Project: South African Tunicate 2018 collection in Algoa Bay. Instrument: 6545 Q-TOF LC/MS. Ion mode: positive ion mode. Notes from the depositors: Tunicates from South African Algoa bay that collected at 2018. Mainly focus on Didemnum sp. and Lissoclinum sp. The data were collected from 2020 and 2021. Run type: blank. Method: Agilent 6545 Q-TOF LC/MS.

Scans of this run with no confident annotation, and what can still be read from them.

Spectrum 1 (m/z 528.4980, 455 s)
57.0693:30[C4H9+] 97.1009:15[C7H13+] 181.1204:18 240.2334:5[C15H30NO+] 256.2344:8 283.2635:100[C18H35O2+] 284.0161:4 284.2647:61 411.3067:19 443.1633:6
Annotation: Likely formula C32H62O4 ([M+NH4]+, ion C32H66NO4+). This scan alone may not settle the call.
Chance of each structure for C32H62O4 [M+NH4]+: 10% 5-dodecanoyloxyoctan-4-yl dodecanoate, CCCCCCCCCCCC(=O)OC(CCC)C(CCC)OC(=O)CCCCCCCCCCC | 8% 4-tetradecanoyloxybutyl tetradecanoate, CCCCCCCCCCCCCC(=O)OCCCCOC(=O)CCCCCCCCCCCCC | 5% diundecan-6-yl decanedioate, CCCCCC(CCCCC)OC(=O)CCCCCCCCC(=O)OC(CCCCC)CCCCC | 4% ethyl 12-dodecanoyloxyoctadecanoate, CCCCCCCCCCCC(=O)OC(CCCCCC)CCCCCCCCCCC(=O)OCC | 3% 3-tetradecanoyloxybutan-2-yl tetradecanoate, CCCCCCCCCCCCCC(=O)OC(C)C(C)OC(=O)CCCCCCCCCCCCC | 70% not listed

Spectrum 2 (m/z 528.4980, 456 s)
55.0540:50[C4H7+] 57.0695:100[C4H9+] 58.0738:46 60.0449:15 67.0551:23[C5H7+] 70.0658:18 91.0549:10[C7H7+] 95.0847:25[C7H11+] 131.0865:48 157.1005:50[C12H13+] 283.2625:94[C18H35O2+] 288.0953:16 299.1519:3 347.1255:10 496.2784:25
Annotation: Likely formula C32H62O4 ([M+NH4]+, ion C32H66NO4+). This scan alone may not settle the call.
Chance of each structure for C32H62O4 [M+NH4]+: 10% 5-dodecanoyloxyoctan-4-yl dodecanoate, CCCCCCCCCCCC(=O)OC(CCC)C(CCC)OC(=O)CCCCCCCCCCC | 8% 4-tetradecanoyloxybutyl tetradecanoate, CCCCCCCCCCCCCC(=O)OCCCCOC(=O)CCCCCCCCCCCCC | 5% diundecan-6-yl decanedioate, CCCCCC(CCCCC)OC(=O)CCCCCCCCC(=O)OC(CCCCC)CCCCC | 4% ethyl 12-dodecanoyloxyoctadecanoate, CCCCCCCCCCCC(=O)OC(CCCCCC)CCCCCCCCCCC(=O)OCC | 3% 3-tetradecanoyloxybutan-2-yl tetradecanoate, CCCCCCCCCCCCCC(=O)OC(C)C(C)OC(=O)CCCCCCCCCCCCC | 70% not listed

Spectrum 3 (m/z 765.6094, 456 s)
124.9972:7[C4HN2O3+] 133.1008:12[C10H13+] 184.0736:100[C5H15NO4P+] 198.9696:14 709.5070:7 765.6080:33[precursor]
Annotation: Likely the lipid PC 33:0 (C41H82NO8P, [M+NH4]+).

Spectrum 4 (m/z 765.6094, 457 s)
60.0817:22[C3H10N+] 71.0730:15 86.0957:61[C5H12N+] 89.0602:10 114.1028:3 125.0002:21[C2H6O4P+] 168.0767:14 176.9892:14 184.0732:100[C5H15NO4P+] 185.0742:27 199.9798:3 216.9858:5[C2H6N2O8P+] 301.2131:4[C15H29N2O4+] 333.3830:3 428.2803:3 429.2836:3
Annotation: A weak lead: PC 33:0, C41H82NO8P, [M+NH4]+. This scan alone may not settle the call.

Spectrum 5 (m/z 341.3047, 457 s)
57.0329:32[C3H5O+] 57.0699:100[C4H9+] 58.0021:2 58.0378:9 67.0540:17[C5H7+] 69.0688:8 71.0852:31[C5H11+] 73.0462:8 83.0850:11[C6H11+] 84.0875:3 85.1008:17[C6H13+] 89.0601:5 95.0844:7 109.0997:10 165.0657:4 173.1005:5 185.0946:8 194.1312:4 217.1241:4
Annotation: Likely the lipid MG 18:0 (C21H42O4, [M+H-H2O]+).

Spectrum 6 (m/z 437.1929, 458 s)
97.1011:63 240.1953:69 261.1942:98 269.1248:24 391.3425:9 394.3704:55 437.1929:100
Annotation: Best ion formula, uncertain: C24H30NaO6+. This scan alone may not settle the call. Some main peaks are unassigned, so the spectrum may be mixed.

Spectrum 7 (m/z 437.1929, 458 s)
55.0540:100[C4H7+] 91.0539:4[C7H7+] 184.0307:24 210.1051:6 257.1145:33[C14H18NaO3+]
Annotation: Best ion formula, uncertain: C24H30NaO6+. This scan alone may not settle the call.

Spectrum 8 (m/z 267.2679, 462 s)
53.0390:77[C4H5+] 55.0543:99[C4H7+] 57.0698:100[C4H9+] 67.0551:41[C5H7+] 79.0522:68 81.0695:66[C6H9+] 91.0524:26 95.0852:16[C7H11+] 102.1365:6 108.0788:61 234.0997:17
Annotation: Likely formula C18H34O ([M+H]+, ion C18H35O+).
